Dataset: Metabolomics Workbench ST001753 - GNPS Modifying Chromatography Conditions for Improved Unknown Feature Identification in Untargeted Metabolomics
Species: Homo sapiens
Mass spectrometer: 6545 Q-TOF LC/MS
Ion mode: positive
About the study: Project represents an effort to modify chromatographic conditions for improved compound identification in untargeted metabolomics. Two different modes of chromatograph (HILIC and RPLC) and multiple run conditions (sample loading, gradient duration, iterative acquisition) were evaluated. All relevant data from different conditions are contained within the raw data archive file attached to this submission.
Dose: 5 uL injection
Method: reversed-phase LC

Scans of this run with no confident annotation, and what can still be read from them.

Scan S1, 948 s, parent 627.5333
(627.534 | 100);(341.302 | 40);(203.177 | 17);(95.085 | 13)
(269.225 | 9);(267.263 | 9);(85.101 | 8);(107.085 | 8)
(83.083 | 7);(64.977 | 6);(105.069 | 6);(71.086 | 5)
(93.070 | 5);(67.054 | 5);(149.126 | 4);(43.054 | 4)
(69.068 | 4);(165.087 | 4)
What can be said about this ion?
Small ions: 149.126 C6H17N2O2+, 107.085 C8H11+, 105.069 C8H9+, 95.085 C7H11+, 93.070 C7H9+, 85.101 C6H13+, 71.086 C5H11+, 67.054 C5H7+, 43.054 C3H7+. Formula: undetermined. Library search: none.

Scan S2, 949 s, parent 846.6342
(846.632 | 100) = C50H89NO7P+ (precursor);(184.073 | 16) = C5H15NO4P+;(787.562 | 13) = C47H80O7P+ loss of C3H9N;(86.097 | 11) = C5H12N+
(788.569 | 6) = C47H81O7P+•;(226.947 | 5);(85.063 | 4) = C5H9O+;(641.582 | 4) = C43H77O3+
(818.552 | 3);(821.646 | 3);(573.441 | 3) = C36H62O3P+;(823.639 | 3)
(341.299 | 3);(547.396 | 2);(837.589 | 2);(493.428 | 2) = C34H55NO+•
(369.349 | 2) = C27H45+;(837.646 | 2)
What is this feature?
Best ion formula, uncertain: C50H89NO7P+. (p = 0.57)

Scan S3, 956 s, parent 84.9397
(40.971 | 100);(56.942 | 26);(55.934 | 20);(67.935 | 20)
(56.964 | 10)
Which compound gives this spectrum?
Reads as inorganic or metal-containing ion. (p = 0.80)

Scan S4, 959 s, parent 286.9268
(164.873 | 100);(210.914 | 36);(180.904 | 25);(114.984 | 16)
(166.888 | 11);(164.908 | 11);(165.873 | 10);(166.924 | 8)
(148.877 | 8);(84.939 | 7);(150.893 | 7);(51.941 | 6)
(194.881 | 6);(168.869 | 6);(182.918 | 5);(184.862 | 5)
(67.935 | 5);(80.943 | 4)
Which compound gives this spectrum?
Reads as inorganic or metal-containing ion. (p = 0.80)

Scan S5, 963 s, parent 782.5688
(782.566 | 100) = C44H81NO8P+ (precursor);(184.072 | 39) = C5H15NO4P+;(723.491 | 11) = C41H72O8P+ loss of C3H9N;(724.507 | 7)
(86.095 | 5) = C5H12N+;(577.503 | 4);(599.500 | 4) = C39H67O4+;(691.490 | 3)
(464.694 | 2);(765.562 | 2);(644.535 | 2) = C37H75NO5P+;(723.394 | 2)
(600.489 | 1);(363.664 | 1);(578.782 | 1);(765.599 | 1)
(361.062 | 1)
What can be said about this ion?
A weak lead: PC 36:4, C44H80NO8P, [M+H]+. (p = 0.65)

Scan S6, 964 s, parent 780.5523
(780.551 | 100) = C42H80NNaO8P+ (precursor);(721.472 | 13) = C39H71NaO8P+ loss of C3H9N;(260.133 | 7);(597.485 | 7)
(184.072 | 6);(83.083 | 4);(573.499 | 4);(282.889 | 3)
(680.278 | 3);(86.095 | 3) = C5H12N+;(594.598 | 3);(626.565 | 3) = C38H76NO5+
(71.088 | 2);(304.890 | 2);(702.767 | 2);(495.078 | 2)
(226.946 | 2);(598.492 | 1)
What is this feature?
Probably PC 34:2, C42H80NO8P, as [M+Na]+. (p = 0.75)

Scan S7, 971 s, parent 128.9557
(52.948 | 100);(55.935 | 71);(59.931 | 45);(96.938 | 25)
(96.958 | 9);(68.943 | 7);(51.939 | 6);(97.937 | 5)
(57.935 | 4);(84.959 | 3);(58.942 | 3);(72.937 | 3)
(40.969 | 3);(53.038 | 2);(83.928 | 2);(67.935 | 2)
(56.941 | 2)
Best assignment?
Reads as inorganic or metal-containing ion. (p = 0.80)

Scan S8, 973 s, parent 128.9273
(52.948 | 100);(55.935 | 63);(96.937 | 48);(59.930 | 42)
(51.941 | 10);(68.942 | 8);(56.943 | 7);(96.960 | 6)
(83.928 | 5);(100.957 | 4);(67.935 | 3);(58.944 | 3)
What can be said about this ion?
Reads as inorganic or metal-containing ion. (p = 0.80)

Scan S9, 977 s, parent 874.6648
(874.665 | 100) = C52H93NO7P+ (precursor);(184.072 | 46) = C5H15NO4P+;(806.559 | 17);(835.664 | 11)
(852.137 | 7);(851.637 | 5);(822.091 | 5);(846.630 | 4) = C50H89NO7P+ loss of C2H4
(836.666 | 4);(184.109 | 3) = C6H19NO3P+;(807.564 | 3);(810.650 | 3) = C51H89NO4P+ loss of CH2O2 + H2O
(809.649 | 3);(149.130 | 3) = C11H17+;(807.087 | 2);(795.665 | 2)
(580.528 | 2) = C36H70NO4+;(815.569 | 2)
Which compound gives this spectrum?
A weak lead: PC O-44:7, C52H92NO7P, [M+H]+. This scan alone may not settle the call. (p = 0.69)

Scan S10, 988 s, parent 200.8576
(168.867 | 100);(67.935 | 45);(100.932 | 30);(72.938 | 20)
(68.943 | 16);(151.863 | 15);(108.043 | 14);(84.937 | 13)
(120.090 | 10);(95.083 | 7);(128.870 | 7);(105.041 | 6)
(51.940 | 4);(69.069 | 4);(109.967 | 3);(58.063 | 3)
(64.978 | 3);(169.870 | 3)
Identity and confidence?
Reads as inorganic or metal-containing ion. (p = 0.80)

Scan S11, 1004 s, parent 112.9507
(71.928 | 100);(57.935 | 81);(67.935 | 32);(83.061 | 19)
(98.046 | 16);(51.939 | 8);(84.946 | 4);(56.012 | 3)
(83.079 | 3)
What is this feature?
Reads as inorganic or metal-containing ion. (p = 0.80)

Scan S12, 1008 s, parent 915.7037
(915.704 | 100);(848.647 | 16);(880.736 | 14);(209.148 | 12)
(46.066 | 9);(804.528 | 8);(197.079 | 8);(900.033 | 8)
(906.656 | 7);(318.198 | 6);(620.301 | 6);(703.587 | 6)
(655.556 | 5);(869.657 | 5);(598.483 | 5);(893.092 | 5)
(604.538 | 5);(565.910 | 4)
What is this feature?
Neutral losses: C2H6O to 869.657. Formula: undetermined. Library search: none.

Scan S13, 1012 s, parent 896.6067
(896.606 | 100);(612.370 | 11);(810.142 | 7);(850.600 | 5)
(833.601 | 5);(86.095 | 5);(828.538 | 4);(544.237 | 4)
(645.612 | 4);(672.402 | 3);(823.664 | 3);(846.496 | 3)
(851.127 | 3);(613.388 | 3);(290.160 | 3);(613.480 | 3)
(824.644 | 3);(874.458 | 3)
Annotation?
Neutral losses: CH2O2 to 850.600, C5H8 to 828.538. Small ions: 86.095 C5H12N+. Formula: undetermined. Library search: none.

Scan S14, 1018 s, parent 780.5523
(780.550 | 100) = C42H80NNaO8P+ (precursor);(46.066 | 17) = C2H8N+;(118.122 | 15) = C6H16NO+;(721.479 | 15) = C39H71NaO8P+ loss of C3H9N
(74.096 | 12) = C4H12N+;(45.033 | 11) = C2H5O+;(577.522 | 10) = C40H67NO+•;(597.489 | 10)
(450.319 | 9);(226.949 | 9);(527.061 | 7);(699.920 | 7)
(146.981 | 6) = C2H5NaO4P+;(575.505 | 6);(716.964 | 5);(472.888 | 3)
(749.751 | 3);(590.850 | 2)
Identity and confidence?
Probably PC 34:2, C42H80NO8P, as [M+Na]+. (p = 0.79)

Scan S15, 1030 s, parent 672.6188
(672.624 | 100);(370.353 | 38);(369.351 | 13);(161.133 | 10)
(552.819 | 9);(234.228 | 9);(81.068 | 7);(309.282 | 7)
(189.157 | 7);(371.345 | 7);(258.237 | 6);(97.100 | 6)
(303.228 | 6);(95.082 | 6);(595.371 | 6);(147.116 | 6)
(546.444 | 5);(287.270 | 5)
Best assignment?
Small ions: 147.116 C11H15+, 97.100 C7H13+. Formula: undetermined. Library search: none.
